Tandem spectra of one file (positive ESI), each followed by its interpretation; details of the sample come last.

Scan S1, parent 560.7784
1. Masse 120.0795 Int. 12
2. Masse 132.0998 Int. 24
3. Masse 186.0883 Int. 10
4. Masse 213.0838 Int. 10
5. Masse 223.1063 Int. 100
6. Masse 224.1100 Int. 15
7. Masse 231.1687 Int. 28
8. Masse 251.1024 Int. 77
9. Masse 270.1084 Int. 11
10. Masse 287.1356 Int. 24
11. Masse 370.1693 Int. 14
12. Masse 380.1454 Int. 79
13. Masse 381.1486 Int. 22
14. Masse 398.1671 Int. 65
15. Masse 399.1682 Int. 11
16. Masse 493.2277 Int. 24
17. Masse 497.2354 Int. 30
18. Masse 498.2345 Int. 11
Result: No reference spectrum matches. No formula scored well. Fragments with one fitting formula: 120.0795 C8H10N+. Elutes at 4.0 min.

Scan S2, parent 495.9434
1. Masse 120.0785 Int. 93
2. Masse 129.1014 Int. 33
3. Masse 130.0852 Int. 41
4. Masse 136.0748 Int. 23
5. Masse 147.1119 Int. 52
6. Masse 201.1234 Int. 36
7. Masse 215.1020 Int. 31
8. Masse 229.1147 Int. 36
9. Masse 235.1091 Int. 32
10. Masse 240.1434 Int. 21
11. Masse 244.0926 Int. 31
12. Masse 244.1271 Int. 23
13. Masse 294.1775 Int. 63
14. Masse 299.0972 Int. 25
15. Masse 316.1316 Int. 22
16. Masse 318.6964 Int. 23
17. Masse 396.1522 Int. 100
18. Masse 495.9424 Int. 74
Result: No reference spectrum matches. No formula scored well. Fragments with one fitting formula: 147.1119 C6H15N2O2+, 136.0748 C8H10NO+, 130.0852 C6H12NO2+, 129.1014 C6H13N2O+. Commonly read as 136.0748 (tyrosine immonium), though other structures fit. Elutes at 3.9 min.

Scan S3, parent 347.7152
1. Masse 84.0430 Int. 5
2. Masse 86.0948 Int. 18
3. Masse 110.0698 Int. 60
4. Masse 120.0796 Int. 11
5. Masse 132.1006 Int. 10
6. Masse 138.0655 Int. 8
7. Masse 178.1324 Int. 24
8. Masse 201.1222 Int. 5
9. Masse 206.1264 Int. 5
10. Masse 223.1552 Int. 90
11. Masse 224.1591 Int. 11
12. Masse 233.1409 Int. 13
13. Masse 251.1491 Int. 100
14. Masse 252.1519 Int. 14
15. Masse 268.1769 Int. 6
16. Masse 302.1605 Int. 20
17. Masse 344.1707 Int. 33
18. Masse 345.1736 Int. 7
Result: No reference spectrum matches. No formula scored well. Fragments with one fitting formula: 138.0655 C6H8N3O+, 120.0796 C8H10N+. Elutes at 3.7 min.

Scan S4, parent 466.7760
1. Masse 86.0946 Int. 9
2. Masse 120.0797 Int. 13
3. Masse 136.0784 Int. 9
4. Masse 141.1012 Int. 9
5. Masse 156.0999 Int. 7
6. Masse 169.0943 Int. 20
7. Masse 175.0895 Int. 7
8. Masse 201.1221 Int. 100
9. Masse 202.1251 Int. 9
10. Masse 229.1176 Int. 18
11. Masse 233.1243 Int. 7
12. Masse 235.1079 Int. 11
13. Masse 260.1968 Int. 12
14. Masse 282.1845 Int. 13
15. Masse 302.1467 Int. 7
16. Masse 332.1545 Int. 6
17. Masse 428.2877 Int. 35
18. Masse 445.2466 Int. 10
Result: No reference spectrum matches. No formula scored well. Fragments with one fitting formula: 141.1012 C7H13N2O+, 120.0797 C8H10N+. Elutes at 3.8 min.

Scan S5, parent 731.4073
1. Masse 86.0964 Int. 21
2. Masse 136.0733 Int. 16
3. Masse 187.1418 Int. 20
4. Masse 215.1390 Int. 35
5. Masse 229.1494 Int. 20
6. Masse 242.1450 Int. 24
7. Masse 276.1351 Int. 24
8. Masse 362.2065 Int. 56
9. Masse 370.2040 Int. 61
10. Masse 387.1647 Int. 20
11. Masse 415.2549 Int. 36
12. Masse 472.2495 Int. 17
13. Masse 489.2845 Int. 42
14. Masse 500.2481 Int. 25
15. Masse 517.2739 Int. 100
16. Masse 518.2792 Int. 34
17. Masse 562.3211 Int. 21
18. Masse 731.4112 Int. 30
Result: Ion C35H55N8O9+, likely [M+H]+ of C35H54N8O9; structure open. This scan alone may not settle the call. Elutes at 4.1 min.
Assigned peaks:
- m/z 731.4112 C35H55N8O9+ (precursor)
- m/z 500.2481 C25H34N5O6+
- m/z 370.2040 C15H32NO9+
- m/z 276.1351 C17H16N4+•
- m/z 242.1450 C6H20N5O5+
- m/z 136.0733 C6H8N4+•
- m/z 86.0964 C5H12N+

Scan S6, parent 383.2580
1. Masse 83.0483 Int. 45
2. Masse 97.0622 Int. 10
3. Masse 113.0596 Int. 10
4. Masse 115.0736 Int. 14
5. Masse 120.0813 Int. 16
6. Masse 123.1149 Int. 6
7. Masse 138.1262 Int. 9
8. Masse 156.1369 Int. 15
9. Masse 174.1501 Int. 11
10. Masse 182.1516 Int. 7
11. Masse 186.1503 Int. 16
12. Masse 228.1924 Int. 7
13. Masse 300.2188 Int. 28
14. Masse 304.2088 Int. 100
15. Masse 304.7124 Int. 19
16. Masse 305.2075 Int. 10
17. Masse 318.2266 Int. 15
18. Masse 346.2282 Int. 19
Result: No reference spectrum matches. No formula scored well. Fragments with one fitting formula: 138.1262 C9H16N+, 113.0596 C6H9O2+. Elutes at 4.1 min.

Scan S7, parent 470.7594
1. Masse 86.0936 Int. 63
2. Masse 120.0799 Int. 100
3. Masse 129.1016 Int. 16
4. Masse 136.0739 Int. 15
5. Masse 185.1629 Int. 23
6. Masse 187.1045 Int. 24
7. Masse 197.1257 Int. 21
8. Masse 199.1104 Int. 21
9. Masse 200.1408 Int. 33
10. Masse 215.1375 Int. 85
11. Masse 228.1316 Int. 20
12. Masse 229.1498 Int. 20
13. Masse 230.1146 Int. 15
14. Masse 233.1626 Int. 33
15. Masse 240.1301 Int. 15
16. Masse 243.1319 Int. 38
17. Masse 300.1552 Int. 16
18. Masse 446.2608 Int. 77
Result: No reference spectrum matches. No formula scored well. Fragments with one fitting formula: 129.1016 C6H13N2O+, 120.0799 C8H10N+. Commonly read as 120.0799 (phenylalanine immonium), though other structures fit. Elutes at 3.7 min.

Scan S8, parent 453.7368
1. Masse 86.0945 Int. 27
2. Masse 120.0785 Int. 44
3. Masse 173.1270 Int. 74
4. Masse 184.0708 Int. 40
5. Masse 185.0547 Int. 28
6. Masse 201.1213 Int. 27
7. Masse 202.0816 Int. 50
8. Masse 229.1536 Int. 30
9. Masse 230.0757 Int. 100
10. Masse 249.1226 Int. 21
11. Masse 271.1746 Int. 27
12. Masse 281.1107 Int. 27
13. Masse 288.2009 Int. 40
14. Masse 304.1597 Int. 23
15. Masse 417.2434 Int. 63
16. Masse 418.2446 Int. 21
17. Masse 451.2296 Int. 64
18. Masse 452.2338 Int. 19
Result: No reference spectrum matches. No formula scored well. Elutes at 3.8 min.

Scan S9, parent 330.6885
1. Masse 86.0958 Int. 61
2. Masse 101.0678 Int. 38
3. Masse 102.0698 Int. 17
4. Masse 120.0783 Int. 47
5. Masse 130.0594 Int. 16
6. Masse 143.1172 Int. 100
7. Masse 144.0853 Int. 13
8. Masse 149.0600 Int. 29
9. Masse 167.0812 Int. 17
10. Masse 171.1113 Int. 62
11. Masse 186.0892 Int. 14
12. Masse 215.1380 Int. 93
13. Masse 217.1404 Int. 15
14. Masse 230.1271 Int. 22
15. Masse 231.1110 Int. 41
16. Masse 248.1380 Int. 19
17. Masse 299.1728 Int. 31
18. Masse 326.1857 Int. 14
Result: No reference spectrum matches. No formula scored well. Fragments with one fitting formula: 86.0958 C5H12N+. Commonly read as 86.0958 (leucine or isoleucine immonium), though other structures fit. Elutes at 4.0 min.

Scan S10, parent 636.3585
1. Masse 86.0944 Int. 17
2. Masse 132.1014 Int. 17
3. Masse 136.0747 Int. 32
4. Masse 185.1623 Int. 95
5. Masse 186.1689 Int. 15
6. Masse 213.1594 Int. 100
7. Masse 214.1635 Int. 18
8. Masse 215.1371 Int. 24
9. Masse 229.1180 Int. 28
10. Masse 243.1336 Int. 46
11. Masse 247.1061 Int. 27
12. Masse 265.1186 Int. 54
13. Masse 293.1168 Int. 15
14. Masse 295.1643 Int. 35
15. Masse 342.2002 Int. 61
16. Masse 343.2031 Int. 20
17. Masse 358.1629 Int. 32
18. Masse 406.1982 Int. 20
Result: Ion C31H50N5O9+, likely [M+H]+ of C31H49N5O9; structure open. Elutes at 3.9 min.
Assigned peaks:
- m/z 358.1629 C20H24NO5+
- m/z 342.2002 C16H28N3O5+
- m/z 295.1643 C15H23N2O4+
- m/z 293.1168 C22H15N+•
- m/z 265.1186 C16H15N3O+•
- m/z 247.1061 C13H15N2O3+
- m/z 215.1371 C10H19N2O3+
- m/z 136.0747 C8H10NO+
- m/z 132.1014 C6H14NO2+

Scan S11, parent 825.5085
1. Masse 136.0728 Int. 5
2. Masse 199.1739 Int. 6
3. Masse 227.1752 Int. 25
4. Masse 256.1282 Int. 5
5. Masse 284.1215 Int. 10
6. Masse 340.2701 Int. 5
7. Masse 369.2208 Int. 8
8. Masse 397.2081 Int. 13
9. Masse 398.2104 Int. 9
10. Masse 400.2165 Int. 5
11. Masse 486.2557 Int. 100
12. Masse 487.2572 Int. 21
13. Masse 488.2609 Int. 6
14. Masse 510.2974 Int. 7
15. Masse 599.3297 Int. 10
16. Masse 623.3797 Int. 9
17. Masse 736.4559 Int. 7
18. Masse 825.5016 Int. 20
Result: Best ion formula, uncertain: C39H69N8O11+. Elutes at 4.1 min.
Assigned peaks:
- m/z 825.5016 C39H69N8O11+ (precursor)
- m/z 736.4559 C36H62N7O9+
- m/z 599.3297 C22H47N8O11+
- m/z 486.2557 C26H36N3O6+
- m/z 284.1215 C12H18N3O5+

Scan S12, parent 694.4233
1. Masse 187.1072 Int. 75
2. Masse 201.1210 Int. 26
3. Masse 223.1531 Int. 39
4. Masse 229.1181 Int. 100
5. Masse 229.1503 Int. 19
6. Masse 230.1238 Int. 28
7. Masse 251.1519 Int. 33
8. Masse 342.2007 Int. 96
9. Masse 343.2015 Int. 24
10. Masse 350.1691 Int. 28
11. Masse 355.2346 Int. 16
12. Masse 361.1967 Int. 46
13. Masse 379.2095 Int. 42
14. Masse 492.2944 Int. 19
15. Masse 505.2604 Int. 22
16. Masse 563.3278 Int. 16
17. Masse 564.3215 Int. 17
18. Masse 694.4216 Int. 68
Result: Ion C32H56N9O8+, likely [M+H]+ of C32H55N9O8; structure open. This scan alone may not settle the call. Elutes at 3.8 min.
Assigned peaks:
- m/z 694.4216 C32H56N9O8+ (precursor)
- m/z 564.3215 C25H42N9O6+
- m/z 361.1967 C17H25N6O3+
- m/z 355.2346 C22H31N2O2+
- m/z 251.1519 C17H19N2+
- m/z 229.1181 C11H13N6+
- m/z 187.1072 C8H15N2O3+

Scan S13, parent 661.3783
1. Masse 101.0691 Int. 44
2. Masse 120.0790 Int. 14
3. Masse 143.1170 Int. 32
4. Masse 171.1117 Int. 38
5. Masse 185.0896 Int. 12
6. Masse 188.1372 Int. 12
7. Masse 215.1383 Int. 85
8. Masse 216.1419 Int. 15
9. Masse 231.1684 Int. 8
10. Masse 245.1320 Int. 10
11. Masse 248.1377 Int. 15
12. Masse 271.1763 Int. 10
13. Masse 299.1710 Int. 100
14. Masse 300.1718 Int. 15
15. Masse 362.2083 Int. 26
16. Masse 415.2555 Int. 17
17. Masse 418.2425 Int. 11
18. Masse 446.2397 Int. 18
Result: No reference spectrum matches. No formula scored well. Fragments with one fitting formula: 171.1117 C8H15N2O2+, 143.1170 C7H15N2O+. Elutes at 4.0 min.

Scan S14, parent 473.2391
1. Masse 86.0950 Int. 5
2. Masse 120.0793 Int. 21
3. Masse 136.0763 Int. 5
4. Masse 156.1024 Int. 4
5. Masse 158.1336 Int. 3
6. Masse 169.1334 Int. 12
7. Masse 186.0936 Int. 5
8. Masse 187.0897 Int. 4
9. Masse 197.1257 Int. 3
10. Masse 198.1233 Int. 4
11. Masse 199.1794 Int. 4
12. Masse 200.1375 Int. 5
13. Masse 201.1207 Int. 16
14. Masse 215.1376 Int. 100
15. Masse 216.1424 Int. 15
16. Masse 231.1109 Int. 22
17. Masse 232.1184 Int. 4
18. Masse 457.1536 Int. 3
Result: Best ion formula, uncertain: C24H33N4O6+. This scan alone may not settle the call. Elutes at 3.9 min.
Assigned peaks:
- m/z 231.1109 C13H15N2O2+
- m/z 215.1376 C10H19N2O3+
- m/z 200.1375 C9H18N3O2+
- m/z 120.0793 C8H10N+
- m/z 86.0950 C5H12N+

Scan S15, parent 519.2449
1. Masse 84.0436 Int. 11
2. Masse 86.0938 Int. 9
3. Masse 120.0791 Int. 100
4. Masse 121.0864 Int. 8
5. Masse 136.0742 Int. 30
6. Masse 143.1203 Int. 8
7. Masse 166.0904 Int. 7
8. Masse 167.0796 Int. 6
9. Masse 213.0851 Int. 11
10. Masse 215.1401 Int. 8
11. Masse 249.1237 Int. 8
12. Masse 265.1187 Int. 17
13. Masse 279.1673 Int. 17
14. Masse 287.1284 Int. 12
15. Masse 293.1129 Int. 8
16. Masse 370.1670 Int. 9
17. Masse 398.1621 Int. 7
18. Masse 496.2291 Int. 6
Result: Best ion formula, uncertain: C25H35N4O8+. This scan alone may not settle the call. Elutes at 4.0 min.
Candidates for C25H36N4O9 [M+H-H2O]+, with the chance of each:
- CCC(C)C(NC(=O)C(CCC(=O)O)NC(=O)C(CCC(=O)O)NC(=O)C(N)Cc1ccccc1)C(=O)O: 11%
- other: 89%
Assigned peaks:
- m/z 279.1673 C15H23N2O3+
- m/z 265.1187 C16H15N3O+•
- m/z 213.0851 C9H13N2O4+
- m/z 167.0796 C8H11N2O2+
- m/z 136.0742 C8H10NO+
- m/z 120.0791 C8H10N+
- m/z 84.0436 C4H6NO+

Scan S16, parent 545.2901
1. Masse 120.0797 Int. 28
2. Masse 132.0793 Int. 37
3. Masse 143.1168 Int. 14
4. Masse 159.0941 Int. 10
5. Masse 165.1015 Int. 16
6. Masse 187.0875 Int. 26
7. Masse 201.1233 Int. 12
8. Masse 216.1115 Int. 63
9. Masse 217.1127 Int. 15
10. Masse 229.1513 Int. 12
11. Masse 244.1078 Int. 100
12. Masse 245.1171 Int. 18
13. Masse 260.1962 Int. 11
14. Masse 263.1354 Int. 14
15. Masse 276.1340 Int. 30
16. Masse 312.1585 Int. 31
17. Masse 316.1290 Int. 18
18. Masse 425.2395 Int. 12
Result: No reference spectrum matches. No formula scored well. Fragments with one fitting formula: 165.1015 C9H13N2O+, 143.1168 C7H15N2O+, 132.0793 C9H10N+, 120.0797 C8H10N+. Commonly read as 120.0797 (phenylalanine immonium), though other structures fit. Elutes at 4.0 min.

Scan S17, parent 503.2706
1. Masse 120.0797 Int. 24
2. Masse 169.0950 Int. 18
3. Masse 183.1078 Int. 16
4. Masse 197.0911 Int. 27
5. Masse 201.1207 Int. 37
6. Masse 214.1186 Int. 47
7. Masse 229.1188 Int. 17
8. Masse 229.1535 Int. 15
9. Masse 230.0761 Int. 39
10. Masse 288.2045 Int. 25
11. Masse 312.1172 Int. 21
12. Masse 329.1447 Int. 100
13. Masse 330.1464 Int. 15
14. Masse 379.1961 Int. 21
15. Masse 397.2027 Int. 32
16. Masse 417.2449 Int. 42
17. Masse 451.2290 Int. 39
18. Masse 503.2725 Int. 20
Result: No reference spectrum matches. No formula scored well. Fragments with one fitting formula: 120.0797 C8H10N+. Commonly read as 120.0797 (phenylalanine immonium), though other structures fit. Elutes at 3.9 min.

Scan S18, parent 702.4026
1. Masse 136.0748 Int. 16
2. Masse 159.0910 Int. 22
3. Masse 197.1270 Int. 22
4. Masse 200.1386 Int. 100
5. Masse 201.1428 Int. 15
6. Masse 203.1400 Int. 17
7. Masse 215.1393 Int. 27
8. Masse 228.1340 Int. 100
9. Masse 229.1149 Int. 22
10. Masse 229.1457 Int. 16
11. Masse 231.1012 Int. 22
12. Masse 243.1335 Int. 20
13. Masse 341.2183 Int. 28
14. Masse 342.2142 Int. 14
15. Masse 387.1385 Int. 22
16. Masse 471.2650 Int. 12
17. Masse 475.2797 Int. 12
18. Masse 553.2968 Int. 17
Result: Ion C31H56N7O11+, likely [M+H]+ of C31H55N7O11; structure open. Elutes at 3.9 min.
Assigned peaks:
- m/z 387.1385 C16H23N2O9+
- m/z 243.1335 C12H15N6+
- m/z 229.1149 C8H15N5O3+•
- m/z 215.1393 C13H17N3+•
- m/z 203.1400 C12H17N3+•
- m/z 200.1386 C9H18N3O2+
- m/z 197.1270 C10H17N2O2+
- m/z 159.0910 C10H11N2+
- m/z 136.0748 C8H10NO+

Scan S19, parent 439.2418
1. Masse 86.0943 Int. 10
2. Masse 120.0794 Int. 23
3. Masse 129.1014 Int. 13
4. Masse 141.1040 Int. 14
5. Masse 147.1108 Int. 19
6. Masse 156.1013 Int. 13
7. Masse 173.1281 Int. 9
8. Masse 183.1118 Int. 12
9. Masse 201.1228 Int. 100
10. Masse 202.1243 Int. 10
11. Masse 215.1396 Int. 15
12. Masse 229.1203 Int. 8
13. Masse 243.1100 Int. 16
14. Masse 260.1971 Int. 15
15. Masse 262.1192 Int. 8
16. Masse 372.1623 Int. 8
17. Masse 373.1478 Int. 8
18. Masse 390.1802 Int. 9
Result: Best ion formula, uncertain: C22H35N2O7+. This scan alone may not settle the call. Elutes at 3.8 min.
Assigned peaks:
- m/z 229.1203 C15H17O2+
- m/z 201.1228 C9H17N2O3+
- m/z 183.1118 C9H15N2O2+
- m/z 173.1281 C8H17N2O2+
- m/z 156.1013 C8H14NO2+
- m/z 129.1014 C6H13N2O+
- m/z 120.0794 C8H10N+

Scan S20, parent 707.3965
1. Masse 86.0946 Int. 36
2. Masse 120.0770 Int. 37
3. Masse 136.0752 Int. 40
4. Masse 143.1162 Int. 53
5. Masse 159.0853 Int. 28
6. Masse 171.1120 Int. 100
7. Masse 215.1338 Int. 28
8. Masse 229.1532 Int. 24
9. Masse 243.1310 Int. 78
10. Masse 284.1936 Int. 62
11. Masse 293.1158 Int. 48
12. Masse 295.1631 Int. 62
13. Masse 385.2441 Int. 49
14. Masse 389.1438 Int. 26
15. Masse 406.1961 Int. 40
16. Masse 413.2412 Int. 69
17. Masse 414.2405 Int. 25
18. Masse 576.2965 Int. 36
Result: Ion C34H55N6O10+, likely [M+H]+ of C34H54N6O10; structure open. This scan alone may not settle the call. Elutes at 4.1 min.
Assigned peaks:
- m/z 576.2965 C28H42N5O8+
- m/z 413.2412 C24H33N2O4+
- m/z 389.1438 C18H21N4O6+
- m/z 295.1631 C15H23N2O4+
- m/z 293.1158 C19H17O3+
- m/z 284.1936 C12H24N6O2+•
- m/z 243.1310 C9H17N5O3+•
- m/z 229.1532 C11H21N2O3+
- m/z 171.1120 C8H15N2O2+
- m/z 143.1162 C7H15N2O+
- m/z 136.0752 C8H10NO+

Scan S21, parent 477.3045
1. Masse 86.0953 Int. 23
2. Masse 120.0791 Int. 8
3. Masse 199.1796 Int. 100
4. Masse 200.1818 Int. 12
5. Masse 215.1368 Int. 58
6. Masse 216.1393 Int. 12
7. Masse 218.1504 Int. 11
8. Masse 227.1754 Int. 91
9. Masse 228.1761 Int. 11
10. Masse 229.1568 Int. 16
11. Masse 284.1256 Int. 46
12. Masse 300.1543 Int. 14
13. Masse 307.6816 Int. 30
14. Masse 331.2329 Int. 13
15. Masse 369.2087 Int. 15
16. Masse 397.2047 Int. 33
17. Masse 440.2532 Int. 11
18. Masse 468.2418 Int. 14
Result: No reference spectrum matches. No formula scored well. Fragments with one fitting formula: 86.0953 C5H12N+. Commonly read as 86.0953 (leucine or isoleucine immonium), though other structures fit. Elutes at 3.8 min.

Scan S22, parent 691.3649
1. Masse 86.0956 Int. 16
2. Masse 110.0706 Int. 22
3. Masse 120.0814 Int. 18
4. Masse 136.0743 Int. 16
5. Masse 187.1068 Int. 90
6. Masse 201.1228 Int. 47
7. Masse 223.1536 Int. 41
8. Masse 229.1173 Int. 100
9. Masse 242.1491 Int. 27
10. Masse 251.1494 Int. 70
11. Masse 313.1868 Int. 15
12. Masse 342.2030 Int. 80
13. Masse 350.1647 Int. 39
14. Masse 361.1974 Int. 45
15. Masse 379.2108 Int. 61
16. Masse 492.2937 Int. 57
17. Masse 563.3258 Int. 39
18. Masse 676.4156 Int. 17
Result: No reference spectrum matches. No formula scored well. Fragments with one fitting formula: 110.0706 C5H8N3+, 86.0956 C5H12N+. Commonly read as 110.0706 (histidine immonium), 86.0956 (leucine or isoleucine immonium), though other structures fit. Elutes at 3.7 min.

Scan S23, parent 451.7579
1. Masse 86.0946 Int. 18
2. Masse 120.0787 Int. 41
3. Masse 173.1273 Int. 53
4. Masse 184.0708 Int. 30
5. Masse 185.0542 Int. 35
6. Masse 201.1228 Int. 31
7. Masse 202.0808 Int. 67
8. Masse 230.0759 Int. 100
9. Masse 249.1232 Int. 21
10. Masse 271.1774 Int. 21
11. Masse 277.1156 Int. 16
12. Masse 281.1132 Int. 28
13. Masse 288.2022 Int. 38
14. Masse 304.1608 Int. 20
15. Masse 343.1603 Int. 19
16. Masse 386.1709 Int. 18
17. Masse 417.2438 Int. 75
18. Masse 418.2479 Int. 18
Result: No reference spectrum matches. No formula scored well. Fragments with one fitting formula: 173.1273 C8H17N2O2+. Elutes at 3.8 min.

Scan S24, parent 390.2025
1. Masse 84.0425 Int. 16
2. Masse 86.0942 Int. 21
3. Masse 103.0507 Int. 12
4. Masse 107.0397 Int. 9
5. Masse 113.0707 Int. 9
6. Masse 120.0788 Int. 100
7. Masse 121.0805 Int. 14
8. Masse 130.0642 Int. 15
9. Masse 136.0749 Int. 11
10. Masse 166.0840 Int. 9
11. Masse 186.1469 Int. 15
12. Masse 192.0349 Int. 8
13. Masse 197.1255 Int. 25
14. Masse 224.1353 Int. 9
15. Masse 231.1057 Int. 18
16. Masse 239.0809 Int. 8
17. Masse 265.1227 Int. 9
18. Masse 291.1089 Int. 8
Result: Best ion formula, uncertain: C20H28N3O5+. Elutes at 4.1 min.

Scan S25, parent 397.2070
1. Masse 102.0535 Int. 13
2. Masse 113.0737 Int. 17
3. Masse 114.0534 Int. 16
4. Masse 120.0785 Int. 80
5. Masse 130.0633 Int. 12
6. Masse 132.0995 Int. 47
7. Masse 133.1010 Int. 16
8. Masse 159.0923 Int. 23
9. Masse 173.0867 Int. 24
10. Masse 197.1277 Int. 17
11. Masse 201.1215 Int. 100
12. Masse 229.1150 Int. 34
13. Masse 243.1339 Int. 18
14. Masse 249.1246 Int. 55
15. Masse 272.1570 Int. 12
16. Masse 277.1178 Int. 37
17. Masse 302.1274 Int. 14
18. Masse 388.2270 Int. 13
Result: Best ion formula, uncertain: C18H29N4O6+. This scan alone may not settle the call. Elutes at 4.1 min.
Assigned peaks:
- m/z 249.1246 C16H15N3+•
- m/z 243.1339 C14H17N3O+•
- m/z 201.1215 C9H17N2O3+
- m/z 197.1277 C10H17N2O2+
- m/z 130.0633 C9H8N+
- m/z 114.0534 C5H8NO2+
- m/z 102.0535 C4H8NO2+

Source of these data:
Sample origin: Homo sapiens
Mass spectrometer: maXis
Preparation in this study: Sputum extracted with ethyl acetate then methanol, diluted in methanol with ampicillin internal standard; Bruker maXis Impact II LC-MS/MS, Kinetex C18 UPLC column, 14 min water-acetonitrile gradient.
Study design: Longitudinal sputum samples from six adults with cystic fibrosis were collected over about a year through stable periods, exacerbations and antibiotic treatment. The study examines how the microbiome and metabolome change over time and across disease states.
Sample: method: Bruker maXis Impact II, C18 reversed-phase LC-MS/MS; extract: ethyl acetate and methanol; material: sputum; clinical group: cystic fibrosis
Title: Longitudinal CF Sputum Samples
